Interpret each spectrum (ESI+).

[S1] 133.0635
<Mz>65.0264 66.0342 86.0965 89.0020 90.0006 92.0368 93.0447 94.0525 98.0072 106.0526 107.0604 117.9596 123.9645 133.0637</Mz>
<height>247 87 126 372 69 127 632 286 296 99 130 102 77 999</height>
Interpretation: Neutral losses: HCN to 106.0526. Low-mass fragments fit 93.0447 C5H5N2+, 86.0965 C5H12N+, 66.0342 C4H4N+. Possible markers: 86.0965 (leucine or isoleucine immonium). Formula: undetermined. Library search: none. Observed at 356 s.

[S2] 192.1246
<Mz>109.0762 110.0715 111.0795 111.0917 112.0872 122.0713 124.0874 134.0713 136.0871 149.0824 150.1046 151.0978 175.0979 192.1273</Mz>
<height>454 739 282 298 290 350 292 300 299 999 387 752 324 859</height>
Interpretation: Neutral losses: NH3 to 175.0979. Tentative formulas, best first: C9H14N5+ (score 0.88, explains 87%). Assuming C9H14N5+: main product ions: 175.0979 C9H11N4+, 151.0978 C7H11N4+, 149.0824 C7H9N4+, 136.0871 C7H10N3+, 134.0713 C7H8N3+, 124.0874 C6H10N3+, 122.0713 C6H8N3+, 112.0872 C5H10N3+, 111.0917 C6H11N2+, 110.0715 C5H8N3+, 109.0762 C6H9N2+. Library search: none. Observed at 357 s.

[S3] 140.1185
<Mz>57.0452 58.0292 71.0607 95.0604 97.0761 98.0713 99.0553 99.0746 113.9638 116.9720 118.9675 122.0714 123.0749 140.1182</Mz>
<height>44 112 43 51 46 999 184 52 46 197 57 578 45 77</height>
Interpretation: Likely formula C7H13N3 ([M+H]+, ion C7H14N3+). Observed at 358 s.

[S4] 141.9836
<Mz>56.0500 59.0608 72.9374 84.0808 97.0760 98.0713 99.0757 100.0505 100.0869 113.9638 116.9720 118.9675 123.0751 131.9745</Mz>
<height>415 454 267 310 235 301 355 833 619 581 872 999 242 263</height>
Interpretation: Formula: undetermined. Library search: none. Observed at 359 s.

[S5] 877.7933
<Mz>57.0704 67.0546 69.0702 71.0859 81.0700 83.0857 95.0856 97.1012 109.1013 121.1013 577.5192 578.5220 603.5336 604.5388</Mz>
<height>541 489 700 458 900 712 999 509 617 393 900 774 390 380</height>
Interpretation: Low-mass fragments fit 121.1013 C9H13+, 109.1013 C8H13+, 97.1012 C7H13+, 95.0856 C7H11+, 83.0857 C6H11+, 81.0700 C6H9+, 71.0859 C5H11+, 69.0702 C5H9+, 67.0546 C5H7+, 57.0704 C4H9+. Formula: undetermined. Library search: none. Observed at 367 s.

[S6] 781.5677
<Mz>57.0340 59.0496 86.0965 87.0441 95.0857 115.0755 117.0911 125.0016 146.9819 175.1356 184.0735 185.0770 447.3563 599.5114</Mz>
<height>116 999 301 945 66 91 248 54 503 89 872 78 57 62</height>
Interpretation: Low-mass fragments fit 95.0857 C7H11+, 87.0441 C4H7O2+, 86.0965 C5H12N+, 59.0496 C3H7O+, 57.0340 C3H5O+. Formula: undetermined. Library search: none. Observed at 384 s.

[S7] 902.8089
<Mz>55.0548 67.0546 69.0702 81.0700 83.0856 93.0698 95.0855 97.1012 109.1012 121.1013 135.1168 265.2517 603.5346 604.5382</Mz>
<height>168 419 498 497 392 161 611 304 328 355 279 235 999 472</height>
<ann>"C4H7+" "C5H7+" "C5H9+" "C6H9+" "C6H11+" "C7H9+" "C7H11+" "C7H13+" "C8H13+" "C9H13+" "C10H15+" "C18H33O+" "C39H71O4+" ""</ann>
Interpretation: Likely formula C57H104O6 ([M+NH4]+, ion C57H108NO6+). Observed at 394 s.

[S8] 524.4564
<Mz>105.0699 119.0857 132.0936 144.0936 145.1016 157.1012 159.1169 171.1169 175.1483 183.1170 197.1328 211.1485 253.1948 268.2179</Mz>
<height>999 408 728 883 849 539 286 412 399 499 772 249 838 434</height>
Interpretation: Low-mass fragments fit 171.1169 C13H15+, 159.1169 C12H15+, 157.1012 C12H13+, 145.1016 C11H13+, 119.0857 C9H11+, 105.0699 C8H9+. Formula: undetermined. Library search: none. Observed at 410 s.

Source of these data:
Source: Mus musculus
Instrument: Q-Exactive
Preparation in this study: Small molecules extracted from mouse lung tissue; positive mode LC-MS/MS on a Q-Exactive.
Setting: On counter
Treatment: air control
Medium: high-fat diet
Method: positive mode LC-MS/MS, Q-Exactive
Genotype: LDLR knockout
Time: 8 weeks
Latitude and longitude as deposited: 32.84 N, 117.26 W
Material: lung tissue
Data set: Mouse Lung Tissue Extract
Repository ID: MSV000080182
